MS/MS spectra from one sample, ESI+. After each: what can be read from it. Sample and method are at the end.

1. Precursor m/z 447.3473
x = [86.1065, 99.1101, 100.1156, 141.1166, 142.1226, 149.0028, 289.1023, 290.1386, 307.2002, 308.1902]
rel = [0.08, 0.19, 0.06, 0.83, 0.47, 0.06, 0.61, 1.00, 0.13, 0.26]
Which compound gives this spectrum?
Best ion formula, uncertain: C28H47O4+. A better scan would help confirm this. Much of the strong signal is not assigned to this ion. Retention 1073 s.

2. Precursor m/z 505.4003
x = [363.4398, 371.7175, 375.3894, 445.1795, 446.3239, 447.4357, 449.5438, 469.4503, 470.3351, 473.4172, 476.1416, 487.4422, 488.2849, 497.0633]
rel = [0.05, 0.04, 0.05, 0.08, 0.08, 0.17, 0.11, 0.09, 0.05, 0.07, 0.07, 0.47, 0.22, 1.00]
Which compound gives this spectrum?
Best ion formula, uncertain: C30H53N2O4+. A better scan would help confirm this. Much of the strong signal is not assigned to this ion. Retention 1087 s.

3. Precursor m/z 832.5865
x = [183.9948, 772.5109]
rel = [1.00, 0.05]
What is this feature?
C48H83NO8P+; most likely C48H82NO8P as [M+H]+. No structure assigned. A better scan would help confirm this. Estimated probability 0.83. Retention 1089 s.

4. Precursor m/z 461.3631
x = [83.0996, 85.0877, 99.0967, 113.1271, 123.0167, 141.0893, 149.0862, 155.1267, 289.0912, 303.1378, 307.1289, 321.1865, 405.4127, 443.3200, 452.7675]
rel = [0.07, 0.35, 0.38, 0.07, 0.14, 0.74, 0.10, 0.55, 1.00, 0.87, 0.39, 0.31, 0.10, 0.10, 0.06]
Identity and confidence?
Best ion formula, uncertain: C29H49O4+. A better scan would help confirm this. Much of the strong signal is not assigned to this ion. Retention 1101 s.

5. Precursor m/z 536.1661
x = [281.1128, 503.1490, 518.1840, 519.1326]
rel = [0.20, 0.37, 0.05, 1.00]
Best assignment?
Likely siloxane background ion. A better scan would help confirm this. Estimated probability 0.93. Retention 1114 s.

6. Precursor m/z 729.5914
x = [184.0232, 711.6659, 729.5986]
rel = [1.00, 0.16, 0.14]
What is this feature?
The ion is C41H82N2O6P+. A better scan would help confirm this. Retention 1124 s.

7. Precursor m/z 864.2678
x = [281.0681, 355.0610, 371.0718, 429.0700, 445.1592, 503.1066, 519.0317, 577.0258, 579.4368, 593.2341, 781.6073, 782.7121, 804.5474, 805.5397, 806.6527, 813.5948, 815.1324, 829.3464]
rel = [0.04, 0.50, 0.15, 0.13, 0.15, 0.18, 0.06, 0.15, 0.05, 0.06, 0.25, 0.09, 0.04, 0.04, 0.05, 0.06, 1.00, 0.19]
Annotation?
Likely siloxane background ion. A better scan would help confirm this. Estimated probability 0.93. Retention 1128 s.

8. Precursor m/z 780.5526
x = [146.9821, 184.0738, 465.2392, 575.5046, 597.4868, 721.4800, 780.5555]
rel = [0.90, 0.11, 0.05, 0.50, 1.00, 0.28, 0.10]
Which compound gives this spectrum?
Losses from the precursor: C3H9N to 721.4800. Assigned ions: 721.4800 C39H71NaO8P+, 465.2392 C23H39NaO6P+, 146.9821 C2H5NaO4P+. C42H80NNaO8P+; most likely C42H80NO8P as [M+Na]+. No structure assigned. Likely class: Glycerophospholipids. Estimated probability 0.83. Retention 1136 s.

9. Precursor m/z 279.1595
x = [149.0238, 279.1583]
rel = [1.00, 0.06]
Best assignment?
C16H23O4+; most likely C16H22O4 as [M+H]+. No structure assigned. Likely class: Benzene and substituted derivatives. Estimated probability 0.86. Retention 1140 s.
Chance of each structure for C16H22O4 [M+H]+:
Octyl hydrogen phthalate, CCCCCCCCOC(=O)c1ccccc1C(=O)O, p=32%
Dibutyl phthalate, CCCCOC(=O)c1ccccc1C(=O)OCCCC, p=6%
Diisobutyl phthalate, CC(C)COC(=O)c1ccccc1C(=O)OCC(C)C, p=6%
something else, p=56%

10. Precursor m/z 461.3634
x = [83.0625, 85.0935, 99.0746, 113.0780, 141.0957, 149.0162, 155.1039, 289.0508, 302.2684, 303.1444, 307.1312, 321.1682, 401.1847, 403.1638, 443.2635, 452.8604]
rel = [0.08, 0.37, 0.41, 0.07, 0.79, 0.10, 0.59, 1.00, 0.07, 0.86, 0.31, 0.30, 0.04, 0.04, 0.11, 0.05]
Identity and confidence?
The ion is C29H49O4+. A better scan would help confirm this. Much of the strong signal is not assigned to this ion. Retention 1145 s.

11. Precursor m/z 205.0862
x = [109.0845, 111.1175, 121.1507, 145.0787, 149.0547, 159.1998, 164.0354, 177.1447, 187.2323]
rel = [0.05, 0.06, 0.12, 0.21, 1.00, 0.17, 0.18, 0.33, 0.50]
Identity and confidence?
Best ion formula, uncertain: C12H13O3+. A better scan would help confirm this. Much of the strong signal is not assigned to this ion. Retention 1146 s.

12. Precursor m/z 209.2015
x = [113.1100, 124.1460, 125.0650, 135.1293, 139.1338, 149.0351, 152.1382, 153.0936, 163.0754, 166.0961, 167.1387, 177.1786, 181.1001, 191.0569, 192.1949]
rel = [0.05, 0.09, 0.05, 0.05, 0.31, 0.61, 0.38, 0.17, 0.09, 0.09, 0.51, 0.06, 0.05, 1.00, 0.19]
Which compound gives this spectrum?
The ion is C13H25N2+. A better scan would help confirm this. Retention 1152 s.

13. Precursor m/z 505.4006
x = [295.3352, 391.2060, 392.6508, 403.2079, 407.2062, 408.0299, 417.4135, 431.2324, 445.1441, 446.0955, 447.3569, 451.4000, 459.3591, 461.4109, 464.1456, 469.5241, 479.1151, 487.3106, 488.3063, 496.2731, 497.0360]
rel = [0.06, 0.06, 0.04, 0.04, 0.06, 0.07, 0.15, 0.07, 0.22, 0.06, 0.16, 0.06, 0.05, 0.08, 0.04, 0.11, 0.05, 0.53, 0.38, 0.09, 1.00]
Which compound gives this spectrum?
Best ion formula, uncertain: C30H53N2O4+. A better scan would help confirm this. Much of the strong signal is not assigned to this ion. Retention 1155 s.

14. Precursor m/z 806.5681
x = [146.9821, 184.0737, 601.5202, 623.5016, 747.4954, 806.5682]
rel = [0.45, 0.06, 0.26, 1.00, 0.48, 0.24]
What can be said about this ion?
Losses from the precursor: C3H9N to 747.4954. Assigned ions: 747.4954 C41H73NaO8P+, 146.9821 C2H5NaO4P+. Likely the lipid PC 36:3 (C44H82NO8P, [M+Na]+). Estimated probability 0.84. Retention 1165 s.

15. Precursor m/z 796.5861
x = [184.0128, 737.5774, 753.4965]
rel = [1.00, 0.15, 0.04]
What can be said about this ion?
Best ion formula, uncertain: C45H83NO8P+. A better scan would help confirm this. Estimated probability 0.59. Retention 1173 s.

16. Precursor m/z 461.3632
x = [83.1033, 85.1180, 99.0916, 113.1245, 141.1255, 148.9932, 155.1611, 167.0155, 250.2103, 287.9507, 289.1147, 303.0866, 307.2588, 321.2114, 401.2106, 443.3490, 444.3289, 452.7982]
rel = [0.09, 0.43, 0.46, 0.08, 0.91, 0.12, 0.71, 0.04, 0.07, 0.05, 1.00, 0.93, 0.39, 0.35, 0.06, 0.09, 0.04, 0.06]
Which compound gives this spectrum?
Best ion formula, uncertain: C29H49O4+. A better scan would help confirm this. Much of the strong signal is not assigned to this ion. Retention 1174 s.

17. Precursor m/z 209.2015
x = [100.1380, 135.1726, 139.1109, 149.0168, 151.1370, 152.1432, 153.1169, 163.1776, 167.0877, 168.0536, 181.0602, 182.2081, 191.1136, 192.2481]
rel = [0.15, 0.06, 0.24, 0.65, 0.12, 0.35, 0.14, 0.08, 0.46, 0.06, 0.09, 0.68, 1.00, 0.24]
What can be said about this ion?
The ion is C13H25N2+. A better scan would help confirm this. Retention 1182 s.

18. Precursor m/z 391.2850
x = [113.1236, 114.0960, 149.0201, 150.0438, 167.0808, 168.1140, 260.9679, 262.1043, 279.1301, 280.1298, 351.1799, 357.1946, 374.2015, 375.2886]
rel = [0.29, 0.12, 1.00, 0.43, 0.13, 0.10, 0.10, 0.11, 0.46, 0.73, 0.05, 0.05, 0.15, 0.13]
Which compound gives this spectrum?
Best ion formula, uncertain: C24H39O4+. Much of the strong signal is not assigned to this ion. Retention 1186 s.

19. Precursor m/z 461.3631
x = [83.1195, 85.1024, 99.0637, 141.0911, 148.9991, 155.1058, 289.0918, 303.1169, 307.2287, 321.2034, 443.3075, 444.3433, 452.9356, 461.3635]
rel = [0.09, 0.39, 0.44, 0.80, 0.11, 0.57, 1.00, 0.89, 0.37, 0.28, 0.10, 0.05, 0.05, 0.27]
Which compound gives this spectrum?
Best ion formula, uncertain: C29H49O4+. A better scan would help confirm this. Retention 1195 s.

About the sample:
Source: Homo sapiens
Instrument: LTQ Velos ETD
Preparation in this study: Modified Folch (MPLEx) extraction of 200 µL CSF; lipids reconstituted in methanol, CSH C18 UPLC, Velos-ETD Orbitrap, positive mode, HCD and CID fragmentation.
Run details: method: lipidomics LC-MS/MS positive mode; material: cerebrospinal fluid; clinical group: reference population (no known metabolic disease)
Dataset: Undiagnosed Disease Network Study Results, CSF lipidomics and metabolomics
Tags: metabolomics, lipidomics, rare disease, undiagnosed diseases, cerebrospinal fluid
